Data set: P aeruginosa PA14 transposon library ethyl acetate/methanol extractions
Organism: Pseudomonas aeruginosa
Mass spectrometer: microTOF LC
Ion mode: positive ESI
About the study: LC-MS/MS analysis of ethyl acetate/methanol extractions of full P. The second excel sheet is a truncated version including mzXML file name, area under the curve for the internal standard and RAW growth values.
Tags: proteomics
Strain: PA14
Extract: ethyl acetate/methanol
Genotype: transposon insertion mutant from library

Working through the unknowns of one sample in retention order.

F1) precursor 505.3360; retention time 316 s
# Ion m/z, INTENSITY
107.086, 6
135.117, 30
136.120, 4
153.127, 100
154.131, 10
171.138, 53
Likely Rha-C10-C10, CCCCCCCC(CC(=O)O)OC(=O)CC(CCCCCCC)OC1OC(C)C(O)C(O)C1O or a close isomer (C26H48O9, [M+H]+). Likely class: Fatty Acyls.
Chance of each structure for C26H48O9 [M+H]+: Rha-C10-C10, CCCCCCCC(CC(=O)O)OC(=O)CC(CCCCCCC)OC1OC(C)C(O)C(O)C1O, p=0.79; not listed, p=0.21
Assigned peaks: m/z 107.086 C8H11+; m/z 135.117 C10H15+; m/z 153.127 C10H17O+; m/z 171.138 C10H19O2+

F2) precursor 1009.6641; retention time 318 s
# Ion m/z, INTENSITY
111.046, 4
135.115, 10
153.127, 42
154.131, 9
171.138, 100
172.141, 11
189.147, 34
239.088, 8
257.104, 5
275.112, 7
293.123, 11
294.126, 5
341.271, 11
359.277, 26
Tentative composition C52H97O18+.
Chance of each structure for C26H48O9 [2M+H]+: Rha-C10-C10, CCCCCCCC(CC(=O)O)OC(=O)CC(CCCCCCC)OC1OC(C)C(O)C(O)C1O, p=0.30; not listed, p=0.70
Assigned peaks: m/z 111.046 C6H7O2+; m/z 153.127 C10H17O+; m/z 171.138 C10H19O2+; m/z 189.147 C10H21O3+; m/z 239.088 C19H11+; m/z 257.104 C12H17O6+; m/z 275.112 C12H19O7+; m/z 293.123 C12H21O8+; m/z 341.271 C20H37O4+

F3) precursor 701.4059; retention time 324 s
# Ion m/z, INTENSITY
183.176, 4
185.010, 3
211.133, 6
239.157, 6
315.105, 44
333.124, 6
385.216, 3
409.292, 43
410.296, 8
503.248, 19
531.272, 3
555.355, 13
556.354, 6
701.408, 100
Tentatively CCCCCCCCCC(CC(=O)O)OC(=O)CC(CCCCCCC)OC1OC(C)C(O)C(O)C1OC1OC(C)C(O)C(O)C1O or a related isomer (C34H62O13, [M+Na]+). Likely class: Fatty Acyls.
Chance of each structure for C34H62O13 [M+Na]+: CCCCCCCCCC(CC(=O)O)OC(=O)CC(CCCCCCC)OC1OC(C)C(O)C(O)C1OC1OC(C)C(O)C(O)C1O, p=0.38; not listed, p=0.62
Assigned peaks: m/z 183.176 C12H23O+; m/z 185.010 C7H5O6+; m/z 211.133 C12H19O3+; m/z 531.272 C24H44NaO11+; m/z 701.408 C34H62NaO13+ precursor

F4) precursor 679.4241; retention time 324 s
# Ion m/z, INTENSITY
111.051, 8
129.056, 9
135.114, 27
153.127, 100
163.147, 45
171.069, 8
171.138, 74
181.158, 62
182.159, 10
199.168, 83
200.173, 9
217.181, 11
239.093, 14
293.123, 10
Tentatively CCCCCCCCCC(CC(=O)OC(CCCCCCC)CC(=O)O)OC1OC(C)C(O)C(O)C1OC1OC(C)C(O)C(O)C1O or a related isomer (C34H62O13, [M+H]+). Likely class: Fatty Acyls.
Chance of each structure for C34H62O13 [M+H]+: CCCCCCCCCC(CC(=O)OC(CCCCCCC)CC(=O)O)OC1OC(C)C(O)C(O)C1OC1OC(C)C(O)C(O)C1O, p=0.18; CCCCCCCCCC(CC(=O)O)OC(=O)CC(CCCCCCC)OC1OC(C)C(O)C(O)C1OC1OC(C)C(O)C(O)C1O, p=0.14; not listed, p=0.68
Assigned peaks: m/z 129.056 C6H9O3+; m/z 153.127 C10H17O+; m/z 163.147 C12H19+; m/z 171.138 C10H19O2+; m/z 181.158 C12H21O+; m/z 199.168 C12H23O2+; m/z 217.181 C12H25O3+; m/z 239.093 C12H15O5+; m/z 293.123 C12H21O8+

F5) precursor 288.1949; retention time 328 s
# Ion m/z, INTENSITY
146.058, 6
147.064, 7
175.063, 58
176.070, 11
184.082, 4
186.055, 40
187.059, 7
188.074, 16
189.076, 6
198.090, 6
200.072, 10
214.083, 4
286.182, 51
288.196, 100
The ion is C18H26NO2+.

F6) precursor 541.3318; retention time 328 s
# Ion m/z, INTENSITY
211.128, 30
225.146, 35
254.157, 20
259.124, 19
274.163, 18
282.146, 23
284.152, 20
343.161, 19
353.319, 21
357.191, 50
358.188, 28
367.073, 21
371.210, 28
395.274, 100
C27H50NaO9+; most likely C27H50O9 as [M+Na]+. No structure assigned. A better scan would help confirm this.
Assigned peaks: m/z 211.128 C10H20NaO3+; m/z 225.146 C11H22NaO3+; m/z 371.210 C19H31O7+; m/z 395.274 C21H40NaO5+

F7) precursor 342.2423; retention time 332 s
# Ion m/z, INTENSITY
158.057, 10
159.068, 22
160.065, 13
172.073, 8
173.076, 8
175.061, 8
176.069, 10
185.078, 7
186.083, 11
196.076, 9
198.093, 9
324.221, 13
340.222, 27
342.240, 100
The ion is C22H32NO2+. A better scan would help confirm this.

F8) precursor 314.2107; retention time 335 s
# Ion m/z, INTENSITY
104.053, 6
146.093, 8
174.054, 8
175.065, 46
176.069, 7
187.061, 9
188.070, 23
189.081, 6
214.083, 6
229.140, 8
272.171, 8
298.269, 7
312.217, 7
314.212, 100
Tentative composition C20H28NO2+.

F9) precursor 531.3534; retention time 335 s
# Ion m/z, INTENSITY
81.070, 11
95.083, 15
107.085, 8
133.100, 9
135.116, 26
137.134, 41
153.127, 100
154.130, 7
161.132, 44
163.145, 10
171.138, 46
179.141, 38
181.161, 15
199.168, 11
Tentative composition C28H51O9+. A better scan would help confirm this.
Chance of each structure for C28H50O9 [M+H]+: CCCCC=CCCCC(CC(=O)OC(CCCCCCC)CC(=O)O)OC1OC(C)C(O)C(O)C1O, p=0.22; CCCCCCC=CCC(CC(=O)OC(CCCCCCC)CC(=O)O)OC1OC(C)C(O)C(O)C1O, p=0.20; not listed, p=0.58
Assigned peaks: m/z 81.070 C6H9+; m/z 107.085 C8H11+; m/z 133.100 C10H13+; m/z 135.116 C10H15+; m/z 137.134 C10H17+; m/z 153.127 C10H17O+; m/z 161.132 C12H17+; m/z 171.138 C10H19O2+; m/z 179.141 C12H19O+; m/z 181.161 C12H21O+; m/z 199.168 C12H23O2+

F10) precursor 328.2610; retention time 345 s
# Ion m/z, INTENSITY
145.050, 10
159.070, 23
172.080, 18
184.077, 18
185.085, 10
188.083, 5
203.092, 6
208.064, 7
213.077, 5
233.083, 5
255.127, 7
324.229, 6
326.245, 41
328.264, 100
Tentative composition C22H34NO+. A better scan would help confirm this.

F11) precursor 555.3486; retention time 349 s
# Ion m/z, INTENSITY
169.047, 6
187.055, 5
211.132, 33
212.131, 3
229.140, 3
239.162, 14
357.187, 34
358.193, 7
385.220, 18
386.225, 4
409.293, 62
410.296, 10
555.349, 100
Tentatively CCCCCCCCCC(CC(=O)O)OC(=O)CC(CCCCCCC)OC1OC(C)C(O)C(O)C1O or a related isomer (C28H52O9, [M+Na]+). Likely class: Fatty Acyls.
Chance of each structure for C28H52O9 [M+Na]+: CCCCCCCCCC(CC(=O)O)OC(=O)CC(CCCCCCC)OC1OC(C)C(O)C(O)C1O, p=0.40; CCCCCCCCCC(CC(=O)OC(CCCCCCC)CC(=O)O)OC1OC(C)C(O)C(O)C1O, p=0.15; not listed, p=0.45
Assigned peaks: m/z 169.047 C6H10NaO4+; m/z 229.140 C10H22NaO4+; m/z 409.293 C22H42NaO5+; m/z 555.349 C28H52NaO9+ precursor

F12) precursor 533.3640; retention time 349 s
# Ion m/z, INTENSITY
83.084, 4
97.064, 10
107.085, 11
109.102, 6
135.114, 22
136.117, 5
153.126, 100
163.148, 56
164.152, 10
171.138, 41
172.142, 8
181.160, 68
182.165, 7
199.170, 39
Tentatively CCCCCCCCCC(CC(=O)OC(CCCCCCC)CC(=O)O)OC1OC(C)C(O)C(O)C1O or a related isomer (C28H52O9, [M+H]+). Likely class: Fatty Acyls.
Chance of each structure for C28H52O9 [M+H]+: CCCCCCCCCC(CC(=O)OC(CCCCCCC)CC(=O)O)OC1OC(C)C(O)C(O)C1O, p=0.26; CCCCCCCCCC(CC(=O)O)OC(=O)CC(CCCCCCC)OC1OC(C)C(O)C(O)C1O, p=0.18; not listed, p=0.56
Assigned peaks: m/z 83.084 C6H11+; m/z 97.064 C6H9O+; m/z 107.085 C8H11+; m/z 109.102 C8H13+; m/z 153.126 C10H17O+; m/z 163.148 C12H19+; m/z 171.138 C10H19O2+; m/z 181.160 C12H21O+; m/z 199.170 C12H23O2+

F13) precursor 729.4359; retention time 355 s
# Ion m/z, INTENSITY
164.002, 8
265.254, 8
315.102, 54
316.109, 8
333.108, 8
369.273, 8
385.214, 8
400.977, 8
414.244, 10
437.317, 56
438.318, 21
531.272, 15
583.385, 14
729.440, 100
C36H66NaO13+; most likely C36H66O13 as [M+Na]+. No structure assigned. Likely class: Fatty Acyls. A better scan would help confirm this.
Chance of each structure for C36H66O13 [M+Na]+: CCCCCCCCCCCC(CC(=O)OC(CCCCCCC)CC(=O)O)OC1OC(C)C(O)C(O)C1OC1OC(C)C(O)C(O)C1O (in silico), p=0.16; not listed, p=0.84
Assigned peaks: m/z 265.254 C18H33O+; m/z 369.273 C23H38NaO2+; m/z 531.272 C24H44NaO11+; m/z 729.440 C36H66NaO13+ precursor

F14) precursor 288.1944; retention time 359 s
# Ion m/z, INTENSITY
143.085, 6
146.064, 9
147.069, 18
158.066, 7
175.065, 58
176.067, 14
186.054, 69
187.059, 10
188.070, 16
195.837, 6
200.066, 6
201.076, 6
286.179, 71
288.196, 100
The ion is C18H26NO2+.

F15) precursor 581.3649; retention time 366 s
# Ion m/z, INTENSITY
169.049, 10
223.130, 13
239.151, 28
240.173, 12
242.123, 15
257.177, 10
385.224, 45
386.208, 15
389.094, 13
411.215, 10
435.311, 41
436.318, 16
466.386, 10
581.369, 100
C30H54NaO9+; most likely C30H54O9 as [M+Na]+. No structure assigned. Likely class: Fatty Acyls. A better scan would help confirm this.
Chance of each structure for C30H54O9 [M+Na]+: CCCCCCCC=CC(CC(=O)O)OC(=O)CC(CCCCCCCCC)OC1OC(C)C(O)C(O)C1O (in silico), p=0.12; CCCCCCC=CCCCC(CC(=O)OC(CCCCCCC)CC(=O)O)OC1OC(C)C(O)C(O)C1O, p=0.05; not listed, p=0.83
Assigned peaks: m/z 223.130 C11H20NaO3+; m/z 239.151 C10H23O6+; m/z 257.177 C14H25O4+; m/z 385.224 C20H33O7+; m/z 581.369 C30H54NaO9+ precursor
